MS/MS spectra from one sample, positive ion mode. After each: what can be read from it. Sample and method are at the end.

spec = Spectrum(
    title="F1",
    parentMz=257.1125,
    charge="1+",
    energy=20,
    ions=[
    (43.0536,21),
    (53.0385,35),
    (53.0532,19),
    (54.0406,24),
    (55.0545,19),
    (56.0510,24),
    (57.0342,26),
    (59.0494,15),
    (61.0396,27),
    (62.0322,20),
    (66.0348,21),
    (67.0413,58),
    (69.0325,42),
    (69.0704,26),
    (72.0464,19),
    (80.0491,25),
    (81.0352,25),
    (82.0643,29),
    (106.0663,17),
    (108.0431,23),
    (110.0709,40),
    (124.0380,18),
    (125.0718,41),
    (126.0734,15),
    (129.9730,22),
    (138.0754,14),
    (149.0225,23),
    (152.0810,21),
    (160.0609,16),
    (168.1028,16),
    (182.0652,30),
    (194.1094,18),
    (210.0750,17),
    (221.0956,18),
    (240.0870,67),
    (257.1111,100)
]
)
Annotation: Best ion formula, uncertain: C11H17N2O5+. Eluted at 4.6 min.

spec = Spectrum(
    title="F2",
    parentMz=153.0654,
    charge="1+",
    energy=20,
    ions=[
    (41.0258,16),
    (42.0339,32,"C2H4N+ loss of C5H5NO2"),
    (42.0438,12),
    (43.0192,7),
    (44.0138,36,"CH2NO+ loss of C6H7NO"),
    (50.0160,25),
    (51.0061,3),
    (51.0227,20,"C4H3+ loss of C3H6N2O2"),
    (53.0267,11),
    (53.0423,31),
    (56.8968,2),
    (59.0594,13),
    (65.0375,40,"C5H5+ loss of C2H4N2O2"),
    (67.0449,15),
    (68.0525,9),
    (78.0342,10,"C5H4N+ loss of C2H5NO2"),
    (80.0479,29),
    (82.0645,10,"C5H8N+ loss of C2HNO2"),
    (84.0450,14,"C4H6NO+ loss of C3H3NO"),
    (110.0598,14,"C6H8NO+ loss of HNCO"),
    (122.0222,4,"C6H4NO2+ loss of CH5N"),
    (123.0242,6),
    (126.0553,10,"C6H8NO2+ loss of HCN"),
    (126.0641,10),
    (136.0391,7,"C7H6NO2+ loss of NH3"),
    (136.1375,5),
    (153.0658,100,"C7H9N2O2+ (precursor)")
]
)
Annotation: C7H8N2O2, seen as [M+H]+; assigned to N1-Methyl-2-pyridone-5-carboxamide, Cn1cc(C(N)=O)ccc1=O. Class: Pyridines and derivatives. This scan alone may not settle the call. Estimated probability 0.93. Eluted at 4.6 min.
Ranked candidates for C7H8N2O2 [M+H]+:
- 0.93 N1-Methyl-2-pyridone-5-carboxamide, Cn1cc(C(N)=O)ccc1=O
- 0.07 none of these

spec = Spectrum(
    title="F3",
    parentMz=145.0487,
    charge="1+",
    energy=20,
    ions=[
    (43.0181,100,"C2H3O+ loss of C4H6O3"),
    (53.0403,17),
    (55.0552,26),
    (57.0331,35,"C3H5O+ loss of C3H4O3"),
    (68.0492,16),
    (71.0491,21,"C4H7O+ loss of C2H2O3")
]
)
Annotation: Best ion formula, uncertain: C6H9O4+. Estimated probability 0.87. Eluted at 4.6 min.

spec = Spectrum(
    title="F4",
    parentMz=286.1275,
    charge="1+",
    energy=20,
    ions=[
    (57.0328,3),
    (60.0806,36,"C3H10N+"),
    (61.0824,2),
    (85.0280,76,"C4H5O2+"),
    (86.0321,5),
    (125.0224,58,"C6H5O3+ loss of C7H15NO3"),
    (126.0276,3),
    (143.0340,3),
    (144.1019,5,"C7H14NO2+ loss of C6H6O4"),
    (209.0437,100,"C10H9O5+ loss of C3H11NO"),
    (210.0477,13),
    (227.0539,15,"C10H11O6+ loss of C3H9N"),
    (286.1282,58,"C13H20NO6+ (precursor)")
]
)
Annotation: [M+H]+ of C13H19NO6; best candidate, uncertain: 5-hydroxymethyl-2-furoylcarnitine, C[N+](C)(C)CC(CC(=O)[O-])OC(=O)c1ccc(CO)o1. Estimated probability 0.51. Eluted at 4.6 min.
Ranked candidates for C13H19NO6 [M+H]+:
- 0.51 5-hydroxymethyl-2-furoylcarnitine, C[N+](C)(C)CC(CC(=O)[O-])OC(=O)c1ccc(CO)o1
- 0.06 C=C(C(=C)C(=O)OC(CC(=O)[O-])C[N+](C)(C)C)C(=O)O
- 0.43 none of these

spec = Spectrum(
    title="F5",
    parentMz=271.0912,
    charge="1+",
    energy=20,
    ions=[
    (41.0398,6),
    (43.0177,26,"C2H3O+"),
    (45.0338,24,"C2H5O+"),
    (46.0293,6,"CH4NO+"),
    (49.0272,4,"CH5O2+"),
    (52.0172,4,"C3H2N+"),
    (54.0330,13,"C3H4N+"),
    (55.0180,25,"C3H3O+"),
    (55.0541,9,"C4H7+"),
    (56.0494,10,"C3H6N+"),
    (57.0337,23,"C3H5O+"),
    (58.0671,4),
    (60.0442,6,"C2H6NO+"),
    (61.0285,5,"C2H5O2+"),
    (66.0339,6,"C4H4N+"),
    (69.0316,5),
    (70.0649,12,"C4H8N+"),
    (70.0980,6),
    (73.0280,7,"C3H5O2+ loss of C8H10N2O4"),
    (73.0851,6),
    (85.0294,7),
    (85.1017,5),
    (93.0459,5),
    (115.0397,5),
    (116.0414,5),
    (120.0857,5),
    (122.0230,61,"C6H4NO2+ loss of C5H11NO4"),
    (123.0281,5),
    (139.0214,4),
    (139.0492,100,"C6H7N2O2+ loss of C5H8O4"),
    (140.0337,23,"C6H6NO3+ loss of C5H9NO3"),
    (140.0550,7),
    (153.9928,4),
    (167.0141,4),
    (173.0909,5,"C7H13N2O3+ loss of C4H2O3"),
    (200.0890,6)
]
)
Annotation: Ion C11H15N2O6+, likely [M+H]+ of C11H14N2O6; structure open. Estimated probability 0.88. Eluted at 4.6 min.

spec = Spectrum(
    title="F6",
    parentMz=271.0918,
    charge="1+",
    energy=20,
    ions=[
    (41.0410,6),
    (42.0337,4),
    (43.0177,14,"C2H3O+"),
    (45.0334,18,"C2H5O+"),
    (55.0175,34,"C3H3O+"),
    (55.0566,4),
    (56.0497,5,"C3H6N+"),
    (57.0327,29,"C3H5O+"),
    (58.0370,4),
    (59.0493,4,"C3H7O+"),
    (70.0650,26,"C4H8N+"),
    (71.0129,3),
    (73.0281,8,"C3H5O2+ loss of C8H10N2O4"),
    (78.0332,10,"C5H4N+ loss of C6H11NO6"),
    (89.0688,4),
    (98.0056,4),
    (122.0227,52,"C6H4NO2+ loss of C5H11NO4"),
    (123.0279,9),
    (128.0880,5),
    (134.8925,4),
    (139.0491,100,"C6H7N2O2+ loss of C5H8O4"),
    (140.0302,13),
    (140.0555,7,"C3H10NO5+ loss of C8H5NO"),
    (141.0359,3),
    (155.0830,4),
    (165.0644,4),
    (169.1340,4),
    (173.0897,3),
    (178.0288,3),
    (183.0825,3),
    (193.1313,6),
    (201.1221,4),
    (227.1568,4),
    (239.0362,6),
    (247.0811,3),
    (256.0621,5)
]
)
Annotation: Best ion formula, uncertain: C11H15N2O6+. This scan alone may not settle the call. Estimated probability 0.77. Eluted at 4.6 min.
Ranked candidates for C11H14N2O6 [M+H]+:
- 0.09 1 Beta-ribofuranosylpyridin-4-one 3-carboxamide, NC(=O)c1cn(C2OC(CO)C(O)C2O)ccc1=O
- 0.06 Clitidine, N=c1ccn(C2OC(CO)C(O)C2O)cc1C(=O)O
- 0.85 none of these

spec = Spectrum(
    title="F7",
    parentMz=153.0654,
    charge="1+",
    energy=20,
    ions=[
    (41.0381,47,"C3H5+ loss of C4H4N2O2"),
    (42.0346,62,"C2H4N+ loss of C5H5NO2"),
    (43.0165,17),
    (43.0291,16),
    (43.0375,21),
    (44.0133,74,"CH2NO+ loss of C6H7NO"),
    (50.0144,56,"C4H2+•"),
    (51.0223,34,"C4H3+ loss of C3H6N2O2"),
    (53.0017,19,"C3HO+ loss of C4H8N2O"),
    (53.0138,24,"C2HN2+ loss of C5H8O2"),
    (53.0392,43,"C4H5+ loss of C3H4N2O2"),
    (53.9978,10,"C2NO+ loss of C5H9NO"),
    (54.0338,55,"C3H4N+ loss of C4H5NO2"),
    (67.0411,23),
    (78.0400,22),
    (78.0478,21),
    (82.0629,20),
    (84.0462,13),
    (86.0091,15),
    (94.0276,21,"C5H4NO+ loss of C2H5NO"),
    (111.0624,15),
    (136.0359,18),
    (141.0229,3),
    (153.0646,100,"C7H9N2O2+ (precursor)")
]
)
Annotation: Best ion formula, uncertain: C7H9N2O2+. Estimated probability 0.70. Eluted at 4.6 min.
Ranked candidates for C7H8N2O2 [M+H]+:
- 0.17 4-(1-aminobut-3-ynyl)-2H-1,2-oxazol-5-one, C#CCC(N)c1c[nH]oc1=O
- 0.03 5-(1-aminobut-3-ynyl)-1,2-oxazol-3-one, C#CCC(N)c1cc(=O)[nH]o1
- 0.80 none of these

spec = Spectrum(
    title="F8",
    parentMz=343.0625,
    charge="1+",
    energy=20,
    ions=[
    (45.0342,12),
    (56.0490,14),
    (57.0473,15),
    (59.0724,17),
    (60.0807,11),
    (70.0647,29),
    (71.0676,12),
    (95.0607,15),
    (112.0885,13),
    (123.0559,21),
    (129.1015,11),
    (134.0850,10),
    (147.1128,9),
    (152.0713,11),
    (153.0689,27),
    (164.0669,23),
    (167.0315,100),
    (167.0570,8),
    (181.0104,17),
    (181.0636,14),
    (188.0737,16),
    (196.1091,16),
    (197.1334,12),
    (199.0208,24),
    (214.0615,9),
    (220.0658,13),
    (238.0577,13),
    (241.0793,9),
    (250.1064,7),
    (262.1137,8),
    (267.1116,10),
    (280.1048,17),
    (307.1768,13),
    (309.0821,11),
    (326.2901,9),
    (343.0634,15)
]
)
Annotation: Neutral losses: C6H10O5 to 181.0104, C6H8O6 to 167.0315. Fragments with one fitting formula: 129.1015 C6H13N2O+, 70.0647 C4H8N+, 60.0807 C3H10N+, 56.0490 C3H6N+. Commonly read as 70.0647 (proline immonium), though other structures fit. Eluted at 4.6 min.

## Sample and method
Source: Homo sapiens
MS platform: Bruker TIMS tof MS
Sample: extract: FASP residue (concentrate); material: urine; chromatography: Reversed phase; Bruker Intensity Solo 1.8 C18-2 (2.1 × 100 mm 1.8 μm 90 Å)
Data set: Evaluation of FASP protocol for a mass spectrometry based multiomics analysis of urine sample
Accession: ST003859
